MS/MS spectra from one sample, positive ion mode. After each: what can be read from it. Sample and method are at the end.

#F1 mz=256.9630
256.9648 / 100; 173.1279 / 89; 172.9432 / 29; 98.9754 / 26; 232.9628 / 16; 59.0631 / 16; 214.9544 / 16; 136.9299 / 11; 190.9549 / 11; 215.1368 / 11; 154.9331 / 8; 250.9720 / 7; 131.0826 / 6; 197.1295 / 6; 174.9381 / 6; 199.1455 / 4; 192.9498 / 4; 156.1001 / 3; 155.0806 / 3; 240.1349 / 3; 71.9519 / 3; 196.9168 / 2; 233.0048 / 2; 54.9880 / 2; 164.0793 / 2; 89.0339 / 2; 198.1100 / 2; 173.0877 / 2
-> Reads as inorganic or metal-containing ion. This scan alone may not settle the call. Elutes at 13.1 min.

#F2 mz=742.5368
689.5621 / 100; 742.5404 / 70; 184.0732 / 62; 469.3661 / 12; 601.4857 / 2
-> Tentative composition C41H77NO8P+. Elutes at 5.5 min.

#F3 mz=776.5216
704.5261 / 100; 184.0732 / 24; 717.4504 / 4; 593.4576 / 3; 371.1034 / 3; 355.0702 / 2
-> Tentative composition C44H75NO8P+. Elutes at 5.4 min.

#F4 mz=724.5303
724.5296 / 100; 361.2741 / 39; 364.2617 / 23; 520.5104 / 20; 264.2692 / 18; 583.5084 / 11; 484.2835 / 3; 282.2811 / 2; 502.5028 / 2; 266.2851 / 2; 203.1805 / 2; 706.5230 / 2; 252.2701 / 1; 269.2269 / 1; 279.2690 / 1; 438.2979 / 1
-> A weak lead: PE O-36:5, C41H74NO7P, [M+H]+. Elutes at 6.8 min.
Assigned peaks: 203.1805 C15H23+ | 264.2692 C18H34N+ | 266.2851 C18H36N+ | 361.2741 C23H37O3+ | 364.2617 C18H39NO4P+ | 484.2835 C25H43NO6P+ | 520.5104 C34H66NO2+ | 583.5084 C39H67O3+ | 724.5296 precursor

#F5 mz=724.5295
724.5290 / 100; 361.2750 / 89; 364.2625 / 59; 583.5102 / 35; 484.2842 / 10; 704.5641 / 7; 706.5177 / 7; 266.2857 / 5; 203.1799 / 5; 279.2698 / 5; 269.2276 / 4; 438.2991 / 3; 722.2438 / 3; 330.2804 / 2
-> A weak lead: PE O-36:5, C41H74NO7P, [M+H]+. Elutes at 6.6 min.
Assigned peaks: 203.1799 C15H23+ | 266.2857 C18H36N+ | 269.2276 C20H29+ | 279.2698 C19H35O+ | 361.2750 C23H37O3+ | 484.2842 C25H43NO6P+ | 583.5102 C39H67O3+ | 706.5177 C41H73NO6P+ | 724.5290 precursor

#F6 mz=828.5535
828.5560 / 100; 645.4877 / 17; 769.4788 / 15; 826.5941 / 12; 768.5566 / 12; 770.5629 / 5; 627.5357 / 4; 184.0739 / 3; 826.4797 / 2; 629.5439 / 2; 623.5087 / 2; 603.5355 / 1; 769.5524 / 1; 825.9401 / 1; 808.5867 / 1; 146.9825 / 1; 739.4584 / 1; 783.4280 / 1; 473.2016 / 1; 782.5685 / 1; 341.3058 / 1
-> C46H80NNaO8P+; most likely C46H80NO8P as [M+Na]+. No structure assigned. Likely class: Glycerophospholipids. Elutes at 5.9 min.
Assigned peaks: 768.5566 C43H79NO8P+ | 769.4788 C43H71NaO8P+ | 769.5524 C45H79NaO6P+ | 770.5629 C45H80NaO6P+• | 828.5560 precursor

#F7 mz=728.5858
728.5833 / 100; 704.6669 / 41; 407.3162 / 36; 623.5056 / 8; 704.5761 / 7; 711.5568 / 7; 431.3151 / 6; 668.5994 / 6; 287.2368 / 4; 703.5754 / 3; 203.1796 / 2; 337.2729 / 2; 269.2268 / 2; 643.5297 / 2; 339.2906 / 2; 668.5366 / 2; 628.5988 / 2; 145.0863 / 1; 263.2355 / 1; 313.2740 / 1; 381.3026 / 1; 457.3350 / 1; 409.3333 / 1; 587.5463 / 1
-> Tentative composition C45H78NO6+. Likely class: Glycerolipids. This scan alone may not settle the call. Elutes at 8.1 min.
Assigned peaks: 203.1796 C15H23+ | 269.2268 C20H29+ | 287.2368 C20H31O+ | 337.2729 C21H37O3+ | 339.2906 C21H39O3+ | 407.3162 C25H43O4+ | 431.3151 C27H43O4+ | 623.5056 C41H67O4+ | 643.5297 C41H71O5+ | 711.5568 C45H75O6+ | 728.5833 precursor

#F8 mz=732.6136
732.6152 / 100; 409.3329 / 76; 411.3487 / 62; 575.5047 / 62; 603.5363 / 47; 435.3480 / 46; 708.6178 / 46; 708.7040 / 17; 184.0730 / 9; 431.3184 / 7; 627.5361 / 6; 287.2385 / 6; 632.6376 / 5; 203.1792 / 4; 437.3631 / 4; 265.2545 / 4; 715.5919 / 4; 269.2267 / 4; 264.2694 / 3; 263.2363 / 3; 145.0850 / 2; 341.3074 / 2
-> Tentative composition C45H82NO6+. Elutes at 8.9 min.
Assigned peaks: 184.0730 C9H12O4+• | 203.1792 C15H23+ | 264.2694 C18H34N+ | 269.2267 C20H29+ | 287.2385 C20H31O+ | 409.3329 C25H45O4+ | 411.3487 C25H47O4+ | 431.3184 C27H43O4+ | 435.3480 C27H47O4+ | 437.3631 C27H49O4+ | 575.5047 C37H67O4+ | 603.5363 C39H71O4+ | 627.5361 C41H71O4+ | 632.6376 C42H82NO2+ | 715.5919 C45H79O6+ | 732.6152 precursor

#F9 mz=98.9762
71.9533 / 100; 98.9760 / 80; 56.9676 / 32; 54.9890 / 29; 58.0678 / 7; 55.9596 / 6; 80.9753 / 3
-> Reads as inorganic or metal-containing ion. Elutes at 13.8 min.

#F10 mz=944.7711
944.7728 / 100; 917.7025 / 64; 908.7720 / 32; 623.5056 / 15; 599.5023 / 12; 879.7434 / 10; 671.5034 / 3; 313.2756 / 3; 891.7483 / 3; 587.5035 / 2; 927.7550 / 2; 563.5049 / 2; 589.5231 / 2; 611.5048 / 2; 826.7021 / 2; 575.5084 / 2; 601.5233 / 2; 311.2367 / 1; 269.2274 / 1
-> Composition C59H103NNaO6+; not identified further. This ion alone may not settle the call. Elutes at 10.1 min.
Assigned peaks: 313.2756 C19H37O3+ | 623.5056 C41H67O4+ | 671.5034 C43H68NaO4+ | 891.7483 C58H99O6+ | 944.7728 precursor

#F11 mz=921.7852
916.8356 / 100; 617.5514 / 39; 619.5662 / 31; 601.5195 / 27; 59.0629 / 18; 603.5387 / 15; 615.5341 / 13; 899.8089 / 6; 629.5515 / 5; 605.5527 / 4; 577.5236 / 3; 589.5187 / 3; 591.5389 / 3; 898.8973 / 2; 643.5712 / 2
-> Tentative composition C58H106NaO6+. Elutes at 10.7 min.
Assigned peaks: 603.5387 C39H71O4+ | 605.5527 C39H73O4+

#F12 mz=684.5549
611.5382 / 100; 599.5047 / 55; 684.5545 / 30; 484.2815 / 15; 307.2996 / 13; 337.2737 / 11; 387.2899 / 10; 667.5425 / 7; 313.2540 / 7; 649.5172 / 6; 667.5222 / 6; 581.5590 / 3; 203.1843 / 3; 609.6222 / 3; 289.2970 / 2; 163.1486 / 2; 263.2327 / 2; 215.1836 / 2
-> Tentative composition C43H74NO5+. Elutes at 7.3 min.
Assigned peaks: 307.2996 C21H39O+ | 313.2540 C22H33O+ | 337.2737 C21H37O3+ | 387.2899 C25H39O3+ | 599.5047 C39H67O4+ | 611.5382 C41H71O3+ | 649.5172 C43H69O4+ | 684.5545 precursor

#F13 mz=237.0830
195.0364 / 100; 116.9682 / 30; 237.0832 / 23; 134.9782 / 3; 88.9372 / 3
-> Likely calcium adduct ion: CaC8H21O3S+. Elutes at 7.1 min.

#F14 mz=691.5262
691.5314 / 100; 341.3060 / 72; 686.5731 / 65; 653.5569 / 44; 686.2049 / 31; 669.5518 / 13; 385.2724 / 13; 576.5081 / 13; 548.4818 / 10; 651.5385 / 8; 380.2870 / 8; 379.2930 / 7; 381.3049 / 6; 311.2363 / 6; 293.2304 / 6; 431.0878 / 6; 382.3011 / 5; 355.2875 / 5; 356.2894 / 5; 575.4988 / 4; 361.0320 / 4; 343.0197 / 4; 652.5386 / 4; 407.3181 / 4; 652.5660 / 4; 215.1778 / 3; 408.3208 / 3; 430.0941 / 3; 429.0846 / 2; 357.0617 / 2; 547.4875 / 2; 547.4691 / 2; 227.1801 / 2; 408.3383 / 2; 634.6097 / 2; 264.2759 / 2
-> Composition C43H72NaO5+; not identified further. This ion alone may not settle the call. Elutes at 8.0 min.

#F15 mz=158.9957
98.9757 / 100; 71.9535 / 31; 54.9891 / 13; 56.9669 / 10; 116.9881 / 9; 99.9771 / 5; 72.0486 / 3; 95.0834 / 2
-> Reads as inorganic or metal-containing ion. Elutes at 13.3 min.

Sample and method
Sample origin: Rattus norvegicus
Preparation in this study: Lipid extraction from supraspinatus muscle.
Run details: time: 30 days after surgery; material: supraspinatus muscle; setting: left shoulder; health: rotator cuff tear
Title: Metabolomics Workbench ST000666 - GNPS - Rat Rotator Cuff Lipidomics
Keywords: Metabolomics Workbench, ST000666, MS analysis
